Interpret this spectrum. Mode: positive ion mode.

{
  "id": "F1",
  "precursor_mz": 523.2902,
  "peaks": [[55.0551,49,"C4H7+"],[67.0551,61,"C5H7+"],[79.0549,95,"C6H7+"],[81.0706,60,"C6H9+"],[91.0548,90,"C7H7+"],[93.0704,87,"C7H9+"],[105.0702,66,"C8H9+"],[119.0858,48,"C9H11+"],[133.1012,58,"C10H13+"],[147.1168,38,"C11H15+"],[171.1168,36,"C13H15+"],[281.1747,51,"C16H25O4+"],[299.1489,74,"C15H23O6+"],[505.2790,100,"C28H41O8+ loss of H2O"]]
}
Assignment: Ion formula probably C28H43O9+. Energy setting: 27.5.

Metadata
Species named by the depositors: Tamarindus indica
Mass spectrometer: Q Exactive
Project: Reference metabolome of Tamarindus indica, several tissues, redundant spectra removed
